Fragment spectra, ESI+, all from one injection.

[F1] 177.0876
43.0168	7	C2H3O+ (loss of C4H10N2O3)
44.0492	41	C2H6N+ (loss of C4H7NO4)
45.0336	18	C2H5O+ (loss of C4H8N2O3)
56.0498	100	C3H6N+ (loss of C3H7NO4)
69.0436	42	C3H5N2+ (loss of C3H8O4)
98.9828	5
102.0538	82	C4H8NO2+ (loss of C2H5NO2)
108.0894	7
149.0204	27
160.1730	2
177.0855	8	precursor
ID: Ion C6H13N2O4+, likely [M+H]+ of C6H12N2O4; structure open. Likely class: Carboxylic acids and derivatives. Confidence 0.87. Elutes at 14.1 min.
Ranked candidates for C6H12N2O4 [M+H]+: Ethylenediaminediacetic acid, O=C(O)CNCCNCC(=O)O 0.34; none of these 0.66

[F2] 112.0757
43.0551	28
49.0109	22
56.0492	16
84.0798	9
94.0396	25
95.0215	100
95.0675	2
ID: Ion C6H10NO+, likely [M+H]+ of C6H9NO; structure open. Some main peaks are unassigned, so the spectrum may be mixed. Elutes at 13.6 min.

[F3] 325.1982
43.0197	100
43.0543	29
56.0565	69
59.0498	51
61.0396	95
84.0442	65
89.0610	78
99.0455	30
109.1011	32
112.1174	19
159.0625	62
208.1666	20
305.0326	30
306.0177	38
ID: Low-mass fragments fit 109.1011 C8H13+, 84.0442 C4H6NO+, 59.0498 C3H7O+, 43.0543 C3H7+. No formula scored well. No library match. Elutes at 21.7 min.

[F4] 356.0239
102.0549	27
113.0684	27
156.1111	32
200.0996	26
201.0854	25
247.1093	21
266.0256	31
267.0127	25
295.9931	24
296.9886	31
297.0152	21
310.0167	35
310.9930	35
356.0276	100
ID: Precursor loses CH2O2 to 310.0167. Low-mass fragments fit 102.0549 C4H8NO2+. No formula scored well. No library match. Elutes at 13.4 min.

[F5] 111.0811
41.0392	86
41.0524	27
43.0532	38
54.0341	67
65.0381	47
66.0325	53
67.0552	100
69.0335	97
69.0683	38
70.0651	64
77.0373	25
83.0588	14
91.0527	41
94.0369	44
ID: Precursor loses C3H6 to 69.0335, C2H6O to 65.0381. Low-mass fragments fit 67.0552 C5H7+, 65.0381 C5H5+, 54.0341 C3H4N+, 43.0532 C3H7+, 41.0392 C3H5+. No formula scored well. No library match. Elutes at 21.4 min.

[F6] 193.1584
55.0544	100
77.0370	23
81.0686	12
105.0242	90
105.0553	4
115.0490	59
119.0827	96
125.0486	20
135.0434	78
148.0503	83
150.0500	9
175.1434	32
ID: Ion C13H21O+, likely [M+H]+ of C13H20O; structure open. Some main peaks are unassigned, so the spectrum may be mixed. Elutes at 20.6 min.

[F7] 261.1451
57.0696	8	C4H9+
68.0485	4
70.0651	100	C4H8N+ (loss of C7H13NO5)
84.0769	3
87.0538	24
114.0576	14
116.0701	51	C5H10NO2+ (loss of C6H11NO3)
137.0036	25
157.8793	7
186.1152	18
244.9923	10
ID: Ion C11H21N2O5+, likely [M+H]+ of C11H20N2O5; structure open. Likely class: Carboxylic acids and derivatives. Confidence 0.80. Elutes at 13.5 min.

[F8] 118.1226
44.0500	14	C2H6N+ (loss of C4H10O)
45.0338	11	C2H5O+ (loss of C4H11N)
58.0656	75	C3H8N+ (loss of C3H8O)
59.0731	100
72.0808	7	C4H10N+ (loss of C2H6O)
74.0968	5	C4H12N+ (loss of C2H4O)
100.1123	11	C6H14N+ (loss of H2O)
118.1230	6	precursor
ID: [M+H]+ of C6H15NO, probably N,N-Diethylethanolamine, CCN(CC)CCO. Likely class: Organonitrogen compounds. Confidence 0.80. Elutes at 14.1 min.
Ranked candidates for C6H15NO [M+H]+: N,N-Diethylethanolamine, CCN(CC)CCO 0.80; none of these 0.20

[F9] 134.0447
42.0343	100	C2H4N+ (loss of C2H4O4)
45.0342	2
47.0406	5
56.0497	20	C3H6N+ (loss of CH2O4)
58.0651	3
60.0450	23	C2H6NO+ (loss of C2H2O3)
70.0659	3
74.0585	10
76.0615	5
86.0951	14
88.0218	3
88.0392	17	C3H6NO2+ (loss of CH2O2)
107.0584	6
ID: [M+H]+ of C4H7NO4, probably Iminodiacetic acid, O=C(O)CNCC(=O)O. Likely class: Carboxylic acids and derivatives. Confidence 0.74. Elutes at 14.0 min.
Ranked candidates for C4H7NO4 [M+H]+: Iminodiacetic acid, O=C(O)CNCC(=O)O 0.74; none of these 0.26

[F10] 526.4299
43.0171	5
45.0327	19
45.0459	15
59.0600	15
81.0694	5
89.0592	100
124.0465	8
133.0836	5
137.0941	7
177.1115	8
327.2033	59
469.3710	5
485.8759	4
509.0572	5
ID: Low-mass fragments fit 89.0592 C4H9O2+, 81.0694 C6H9+, 59.0600 C2H7N2+, 45.0327 C2H5O+, 43.0171 C2H3O+. No formula scored well. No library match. Elutes at 22.0 min.

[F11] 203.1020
44.0502	28	C2H6N+ (loss of C6H9NO4)
58.0291	34	C2H4NO+ (loss of C6H11NO3)
70.0661	36	C4H8N+ (loss of C4H7NO4)
74.0576	38
86.0592	27	C4H8NO+ (loss of C4H7NO3)
88.0387	25	C3H6NO2+ (loss of C5H9NO2)
110.0471	24	C5H6N2O+•
114.0554	27	C5H8NO2+ (loss of C3H7NO2)
115.0840	35
116.0701	93	C5H10NO2+ (loss of C3H5NO2)
123.0905	44	C7H11N2+ (loss of CH4O4)
130.0488	43	C5H8NO3+ (loss of C3H7NO)
132.0650	100	C5H10NO3+ (loss of C3H5NO)
158.0457	12	C6H8NO4+ (loss of C2H7N)
ID: Best ion formula, uncertain: C8H15N2O4+. Likely class: Carboxylic acids and derivatives. Confidence 0.79. Elutes at 14.2 min.
Ranked candidates for C8H14N2O4 [M+H]+: H-Ala-Hyp-OH, CC(N)C(=O)N1CC(O)CC1C(=O)O 0.13; Ser-Pro, NC(CO)C(=O)N1CCCC1C(=O)O 0.03; none of these 0.84

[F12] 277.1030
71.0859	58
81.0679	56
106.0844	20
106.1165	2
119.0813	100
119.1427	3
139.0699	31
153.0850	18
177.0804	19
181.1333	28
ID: The ion is C10H17N2O7+. This scan alone may not settle the call. Elutes at 13.5 min.

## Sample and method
Organism or sample type: Homo sapiens
Acquired on: 6545 Q-TOF LC/MS
Dose: 2 uL injection
Study: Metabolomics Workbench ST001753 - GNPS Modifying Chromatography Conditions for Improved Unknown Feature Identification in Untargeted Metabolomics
